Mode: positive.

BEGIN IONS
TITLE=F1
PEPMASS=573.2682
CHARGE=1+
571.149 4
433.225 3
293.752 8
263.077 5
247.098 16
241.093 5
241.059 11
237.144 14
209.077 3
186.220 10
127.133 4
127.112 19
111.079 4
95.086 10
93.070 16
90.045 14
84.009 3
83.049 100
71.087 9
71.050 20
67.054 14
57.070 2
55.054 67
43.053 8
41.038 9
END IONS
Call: Ion formula probably C31H41O10+. Eluted at 4.8 min.
Fragment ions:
  41.038 C3H5+
  43.053 C3H7+
  55.054 C4H7+
  67.054 C5H7+
  71.050 C4H7O+
  83.049 C5H7O+
  93.070 C7H9+
  95.086 C7H11+
  127.112 C8H15O+
  241.093 C8H17O8+

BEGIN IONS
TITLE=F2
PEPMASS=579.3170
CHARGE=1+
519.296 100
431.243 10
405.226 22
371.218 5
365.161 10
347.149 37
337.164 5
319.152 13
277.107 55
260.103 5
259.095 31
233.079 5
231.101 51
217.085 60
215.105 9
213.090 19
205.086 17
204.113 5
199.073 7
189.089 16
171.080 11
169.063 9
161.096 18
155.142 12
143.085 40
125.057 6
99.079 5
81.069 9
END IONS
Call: Likely formula C31H46O10 ([M+H]+, ion C31H47O10+). Eluted at 4.9 min.
Fragment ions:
  81.069 C6H9+
  143.085 C11H11+
  161.096 C11H13O+
  171.080 C12H11O+
  205.086 C12H13O3+
  213.090 C14H13O2+
  215.105 C14H15O2+
  217.085 C13H13O3+
  231.101 C14H15O3+
  259.095 C15H15O4+
  277.107 C15H17O5+
  319.152 C18H23O5+
  337.164 C18H25O6+
  347.149 C19H23O6+
  365.161 C19H25O7+
  405.226 C23H33O6+
  431.243 C25H35O6+
  519.296 C29H43O8+

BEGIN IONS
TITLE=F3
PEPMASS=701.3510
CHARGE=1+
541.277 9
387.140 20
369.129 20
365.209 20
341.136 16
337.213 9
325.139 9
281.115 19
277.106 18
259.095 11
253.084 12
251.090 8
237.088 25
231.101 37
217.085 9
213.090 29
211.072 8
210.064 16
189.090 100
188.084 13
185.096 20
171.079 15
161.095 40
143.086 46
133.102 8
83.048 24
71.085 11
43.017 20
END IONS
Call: Ion formula probably C36H54NaO12+. A better scan would help confirm this. Eluted at 4.9 min.
Fragment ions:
  43.017 C2H3O+
  71.085 C5H11+
  83.048 C5H7O+
  143.086 C11H11+
  161.095 C11H13O+
  185.096 C13H13O+
  188.084 C12H12O2+•
  189.090 C12H13O2+
  210.064 C12H11NaO2+•
  211.072 C12H12NaO2+
  213.090 C14H13O2+
  217.085 C13H13O3+
  231.101 C14H15O3+
  237.088 C14H14NaO2+
  251.090 C13H15O5+
  259.095 C15H15O4+
  277.106 C15H17O5+
  281.115 C16H18NaO3+
  325.139 C18H22NaO4+
  337.213 C21H30NaO2+
  369.129 C19H22NaO6+
  387.140 C19H24NaO7+

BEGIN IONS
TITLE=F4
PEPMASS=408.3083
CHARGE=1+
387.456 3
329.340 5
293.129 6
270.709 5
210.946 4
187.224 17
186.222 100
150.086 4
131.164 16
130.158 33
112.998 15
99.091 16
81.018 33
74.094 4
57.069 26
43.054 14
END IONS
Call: Formula candidates: C24H42NO4+ 0.33. By mass alone: 130.158 C8H20N+, 99.091 C5H11N2+, 57.069 C4H9+, 43.054 C3H7+. Eluted at 4.9 min.

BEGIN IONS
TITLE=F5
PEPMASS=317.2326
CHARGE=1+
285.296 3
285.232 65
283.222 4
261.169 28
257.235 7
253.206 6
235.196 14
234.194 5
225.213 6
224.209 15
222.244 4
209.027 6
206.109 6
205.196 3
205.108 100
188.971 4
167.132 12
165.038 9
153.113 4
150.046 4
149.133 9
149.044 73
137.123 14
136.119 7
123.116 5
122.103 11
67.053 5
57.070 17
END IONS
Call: Mass differences fit C4H8 to 261.169. By mass alone: 123.116 C9H15+, 57.070 C4H9+. Eluted at 4.8 min.

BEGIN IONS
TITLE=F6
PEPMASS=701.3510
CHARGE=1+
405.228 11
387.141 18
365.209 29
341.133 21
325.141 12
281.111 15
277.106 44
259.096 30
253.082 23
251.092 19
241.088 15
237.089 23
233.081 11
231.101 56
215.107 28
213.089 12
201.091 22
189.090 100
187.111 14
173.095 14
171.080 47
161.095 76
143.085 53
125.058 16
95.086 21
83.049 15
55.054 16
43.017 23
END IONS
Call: Ion formula probably C36H54NaO12+. A better scan would help confirm this. Eluted at 4.9 min.
Fragment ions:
  43.017 C2H3O+
  55.054 C4H7+
  83.049 C5H7O+
  95.086 C7H11+
  125.058 C5H10NaO2+
  143.085 C11H11+
  161.095 C11H13O+
  171.080 C12H11O+
  173.095 C12H13O+
  187.111 C13H15O+
  189.090 C12H13O2+
  201.091 C13H13O2+
  213.089 C12H14NaO2+
  215.107 C14H15O2+
  231.101 C14H15O3+
  233.081 C13H13O4+
  237.089 C14H14NaO2+
  253.082 C14H14NaO3+
  259.096 C15H15O4+
  277.106 C15H17O5+
  325.141 C18H22NaO4+
  341.133 C27H17+
  405.228 C23H33O6+

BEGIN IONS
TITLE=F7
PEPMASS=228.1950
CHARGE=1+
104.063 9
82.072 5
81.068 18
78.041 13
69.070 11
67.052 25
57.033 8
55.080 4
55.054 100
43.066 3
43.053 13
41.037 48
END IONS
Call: Ion formula C13H26NO2+; adduct and structure open. A better scan would help confirm this. Eluted at 4.9 min.

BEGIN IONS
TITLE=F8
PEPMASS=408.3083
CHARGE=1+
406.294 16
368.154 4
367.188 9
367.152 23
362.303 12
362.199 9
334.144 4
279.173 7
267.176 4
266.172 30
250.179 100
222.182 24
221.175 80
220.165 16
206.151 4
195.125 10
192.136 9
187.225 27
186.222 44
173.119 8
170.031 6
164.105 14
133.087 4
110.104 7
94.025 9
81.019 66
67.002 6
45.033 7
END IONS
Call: Formula candidates: C24H42NO4+ 0.29. Mass differences fit CH2O2 to 362.303. By mass alone: 45.033 C2H5O+. Eluted at 4.9 min.

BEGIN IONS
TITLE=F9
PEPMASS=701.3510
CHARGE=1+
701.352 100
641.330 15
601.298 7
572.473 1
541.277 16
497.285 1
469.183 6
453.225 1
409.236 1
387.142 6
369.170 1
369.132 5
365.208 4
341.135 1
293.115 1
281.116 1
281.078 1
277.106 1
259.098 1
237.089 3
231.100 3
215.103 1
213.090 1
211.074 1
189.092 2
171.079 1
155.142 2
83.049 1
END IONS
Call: Likely formula C36H54O12 ([M+Na]+, ion C36H54NaO12+). Eluted at 4.9 min.
Fragment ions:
  83.049 C5H7O+
  155.142 C10H19O+
  189.092 C12H13O2+
  211.074 C14H11O2+
  213.090 C14H13O2+
  215.103 C12H16NaO2+
  231.100 C14H15O3+
  237.089 C14H14NaO2+
  277.106 C15H17O5+
  281.078 C15H14NaO4+
  293.115 C17H18NaO3+
  341.135 C18H22NaO5+
  365.208 C22H30NaO3+
  369.170 C22H25O5+
  469.183 C24H30NaO8+
  497.285 C28H42NaO6+
  701.352 C36H54NaO12+ precursor
Ranked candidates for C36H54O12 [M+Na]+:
  CC=C(C)C(=O)OC1C(C)=C2C(C1OC(=O)CCCCCCCCC)C(C)(OC(C)=O)CC(OC(=O)CCC)C1(O)C2OC(=O)C1(C)O (in silico) (0.11)
  CC=C(C)C(=O)OC1C(C)=C2C(C1OC(=O)CCCCCCC)C(C)(OC(=O)CCC)CC(OC(=O)CCC)C1(O)C2OC(=O)C1(C)O (0.09)
  CC=C(C)C(=O)OC1C(C)=C2C(C1OC(=O)CCCCC(C)CC)C(C)(OC(C)=O)CC(OC(=O)C(C)CC)C1(O)C2OC(=O)C1(C)O (0.06)
  something else (0.74)

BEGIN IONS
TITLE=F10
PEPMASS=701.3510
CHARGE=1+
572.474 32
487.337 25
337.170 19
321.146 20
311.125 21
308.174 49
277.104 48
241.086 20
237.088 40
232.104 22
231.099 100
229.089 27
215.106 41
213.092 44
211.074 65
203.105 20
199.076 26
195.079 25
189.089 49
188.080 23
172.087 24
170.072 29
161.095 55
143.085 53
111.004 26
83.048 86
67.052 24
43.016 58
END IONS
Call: Ion formula probably C36H54NaO12+. A better scan would help confirm this. Eluted at 4.8 min.
Fragment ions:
  83.048 C3H8NaO+
  111.004 C3H4NaO3+
  143.085 C11H11+
  161.095 C11H13O+
  170.072 C12H10O+•
  172.087 C12H12O+•
  188.080 C10H13NaO2+•
  189.089 C10H14NaO2+
  195.079 C12H12NaO+
  211.074 C12H12NaO2+
  213.092 C14H13O2+
  215.106 C14H15O2+
  231.099 C12H16NaO3+
  237.088 C14H14NaO2+
  241.086 C15H13O3+
  277.104 C13H18NaO5+
  308.174 C19H25NaO2+•
  311.125 C17H20NaO4+
  487.337 C28H48NaO5+

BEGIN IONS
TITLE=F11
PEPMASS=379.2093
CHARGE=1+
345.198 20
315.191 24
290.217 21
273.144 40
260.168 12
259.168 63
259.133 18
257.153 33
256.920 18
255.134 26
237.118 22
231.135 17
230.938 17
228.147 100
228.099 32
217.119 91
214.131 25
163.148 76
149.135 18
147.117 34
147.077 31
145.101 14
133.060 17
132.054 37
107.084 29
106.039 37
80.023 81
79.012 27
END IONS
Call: Likely formula C19H32O6 ([M+Na]+, ion C19H32NaO6+). A better scan would help confirm this. Eluted at 5.0 min.
Fragment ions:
  107.084 C8H11+
  145.101 C11H13+
  147.117 C11H15+
  163.148 C12H19+
  217.119 C12H18NaO2+
  228.099 C11H16O5+•
  228.147 C14H21NaO+•
  231.135 C13H20NaO2+
  257.153 C17H21O2+
  259.133 C16H19O3+
  259.168 C17H23O2+
  273.144 C15H22NaO3+

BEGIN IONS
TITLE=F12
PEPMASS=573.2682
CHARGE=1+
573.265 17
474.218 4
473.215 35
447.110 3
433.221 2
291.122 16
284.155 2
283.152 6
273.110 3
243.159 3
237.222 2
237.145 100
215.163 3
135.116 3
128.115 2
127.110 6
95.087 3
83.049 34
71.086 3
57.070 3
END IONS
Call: Likely Neohelmanthicin B, CC=C(C)C(=O)OC(c1cc(OC)c2c(c1)OCO2)C(C)OC(=O)C(C)(O)C(C)OC(=O)CCCCCCC (C29H42O10, [M+Na]+). Likely class: Benzodioxoles. Eluted at 4.7 min.
Fragment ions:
  83.049 C5H7O+ (piece *C(=O)C(C)=CC)
  237.145 C12H22NaO3+
  291.122 C16H19O5+ (piece *C(C)C(OC(=O)C(C)=CC)c1cc(OC)c2c(c1)OCO2)
  573.265 C29H42NaO10+ precursor
Ranked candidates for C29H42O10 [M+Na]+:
  Neohelmanthicin B, CC=C(C)C(=O)OC(c1cc(OC)c2c(c1)OCO2)C(C)OC(=O)C(C)(O)C(C)OC(=O)CCCCCCC (0.71)
  something else (0.29)

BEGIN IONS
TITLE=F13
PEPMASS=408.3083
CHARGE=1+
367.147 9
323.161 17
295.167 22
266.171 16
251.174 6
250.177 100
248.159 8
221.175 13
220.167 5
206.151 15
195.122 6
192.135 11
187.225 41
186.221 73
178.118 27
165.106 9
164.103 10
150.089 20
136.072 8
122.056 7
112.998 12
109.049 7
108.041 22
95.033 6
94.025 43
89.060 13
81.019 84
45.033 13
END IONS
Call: By mass alone: 109.049 C3H9O4+, 89.060 C4H9O2+, 45.033 C2H5O+. Eluted at 4.9 min.

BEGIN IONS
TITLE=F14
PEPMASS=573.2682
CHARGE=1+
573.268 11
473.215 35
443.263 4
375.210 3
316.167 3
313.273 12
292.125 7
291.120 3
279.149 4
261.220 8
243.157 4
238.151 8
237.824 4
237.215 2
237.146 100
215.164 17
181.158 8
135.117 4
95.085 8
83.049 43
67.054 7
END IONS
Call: [M+Na]+ of C29H42O10; best candidate, uncertain: Neohelmanthicin B, CC=C(C)C(=O)OC(c1cc(OC)c2c(c1)OCO2)C(C)OC(=O)C(C)(O)C(C)OC(=O)CCCCCCC. Likely class: Benzodioxoles. Eluted at 4.8 min.
Fragment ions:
  67.054 C5H7+
  83.049 C5H7O+
  95.085 C7H11+
  181.158 C12H21O+
  215.164 C12H23O3+
  237.146 C12H22NaO3+
  313.273 C19H37O3+
  573.268 C29H42NaO10+ precursor
Ranked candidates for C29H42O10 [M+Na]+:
  Neohelmanthicin B, CC=C(C)C(=O)OC(c1cc(OC)c2c(c1)OCO2)C(C)OC(=O)C(C)(O)C(C)OC(=O)CCCCCCC (0.68)
  something else (0.32)

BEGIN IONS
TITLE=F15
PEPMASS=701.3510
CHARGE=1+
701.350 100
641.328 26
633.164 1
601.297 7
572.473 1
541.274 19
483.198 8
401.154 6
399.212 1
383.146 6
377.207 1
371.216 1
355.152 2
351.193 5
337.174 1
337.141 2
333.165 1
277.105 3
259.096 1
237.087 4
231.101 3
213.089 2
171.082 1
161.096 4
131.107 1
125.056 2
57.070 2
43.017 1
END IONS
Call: Tentatively CC=C(C)C(=O)OC1C(C)=C2C(C1OC(=O)CCCCC(C)CC)C(C)(OC(C)=O)CC(OC(=O)C(C)CC)C1(O)C2OC(=O)C1(C)O or a related isomer (C36H54O12, [M+Na]+). Likely class: Carboxylic acids and derivatives. Eluted at 4.7 min.
Fragment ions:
  43.017 C2H3O+
  57.070 C4H9+
  125.056 C5H10NaO2+
  131.107 C7H15O2+
  161.096 C11H13O+
  213.089 C12H14NaO2+
  231.101 C14H15O3+
  259.096 C15H15O4+
  337.141 C19H22NaO4+
  351.193 C21H28NaO3+
  399.212 C22H32NaO5+
  401.154 C20H26NaO7+
  483.198 C25H32NaO8+
  541.274 C29H42NaO8+
  641.328 C34H50NaO10+
  701.350 C36H54NaO12+ precursor
Ranked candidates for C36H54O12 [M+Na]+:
  CC=C(C)C(=O)OC1C(C)=C2C(C1OC(=O)CCCCC(C)CC)C(C)(OC(C)=O)CC(OC(=O)C(C)CC)C1(O)C2OC(=O)C1(C)O (0.39)
  CC=C(C)C(=O)OC1C(C)=C2C(C1OC(=O)CCCCCCC)C(C)(OC(C)=O)CC(O)C1(OC(=O)CCCCC)C2OC(=O)C1(C)O (0.04)
  something else (0.57)

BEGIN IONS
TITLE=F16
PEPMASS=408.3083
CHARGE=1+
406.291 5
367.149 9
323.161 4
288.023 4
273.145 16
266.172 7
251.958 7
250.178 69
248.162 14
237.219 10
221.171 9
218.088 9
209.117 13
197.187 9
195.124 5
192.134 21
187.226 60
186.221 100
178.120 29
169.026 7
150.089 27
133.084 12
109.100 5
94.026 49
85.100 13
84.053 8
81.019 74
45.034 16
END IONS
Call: By mass alone: 85.100 C6H13+, 45.034 C2H5O+. Eluted at 4.9 min.

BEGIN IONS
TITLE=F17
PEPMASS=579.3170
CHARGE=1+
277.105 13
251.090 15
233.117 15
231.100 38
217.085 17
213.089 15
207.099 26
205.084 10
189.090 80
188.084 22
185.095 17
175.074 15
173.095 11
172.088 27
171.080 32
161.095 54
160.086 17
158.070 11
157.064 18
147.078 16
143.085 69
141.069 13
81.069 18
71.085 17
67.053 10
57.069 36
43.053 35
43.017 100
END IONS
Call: Likely formula C31H46O10 ([M+H]+, ion C31H47O10+). Eluted at 4.9 min.
Fragment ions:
  43.017 C2H3O+
  43.053 C3H7+
  57.069 C4H9+
  67.053 C5H7+
  71.085 C5H11+
  141.069 C11H9+
  143.085 C11H11+
  157.064 C11H9O+
  161.095 C11H13O+
  171.080 C12H11O+
  172.088 C12H12O+•
  175.074 C11H11O2+
  188.084 C12H12O2+•
  189.090 C12H13O2+
  217.085 C13H13O3+
  231.100 C14H15O3+
  233.117 C14H17O3+
  251.090 C13H15O5+
  277.105 C15H17O5+

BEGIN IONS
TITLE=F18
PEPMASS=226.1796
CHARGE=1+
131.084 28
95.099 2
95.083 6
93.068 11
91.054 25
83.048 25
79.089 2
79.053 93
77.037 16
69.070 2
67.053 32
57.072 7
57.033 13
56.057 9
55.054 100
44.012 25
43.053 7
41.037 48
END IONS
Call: Ion formula C13H24NO2+; adduct and structure open. A better scan would help confirm this. Eluted at 4.9 min.
Fragment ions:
  55.054 C4H7+
  57.033 C3H5O+
  67.053 C5H7+
  79.053 C6H7+
  91.054 C7H7+

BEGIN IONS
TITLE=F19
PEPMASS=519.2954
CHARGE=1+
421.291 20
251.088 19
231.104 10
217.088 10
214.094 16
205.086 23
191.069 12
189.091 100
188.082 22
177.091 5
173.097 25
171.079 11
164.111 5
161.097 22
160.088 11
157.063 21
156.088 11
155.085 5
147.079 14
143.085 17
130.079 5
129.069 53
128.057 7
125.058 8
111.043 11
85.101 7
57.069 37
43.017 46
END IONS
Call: Ion formula probably C29H43O8+. A better scan would help confirm this. Eluted at 4.9 min.
Fragment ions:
  85.101 C6H13+
  111.043 C6H7O2+
  129.069 C10H9+
  143.085 C11H11+
  147.079 C10H11O+
  155.085 C12H11+
  160.088 C11H12O+•
  177.091 C11H13O2+
  188.082 C12H12O2+•
  189.091 C12H13O2+
  205.086 C12H13O3+

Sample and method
Organism: Thapsia garganica
Preparation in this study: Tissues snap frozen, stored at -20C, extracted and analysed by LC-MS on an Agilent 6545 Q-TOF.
Data set: Thapsia Chemical Defense
Tags: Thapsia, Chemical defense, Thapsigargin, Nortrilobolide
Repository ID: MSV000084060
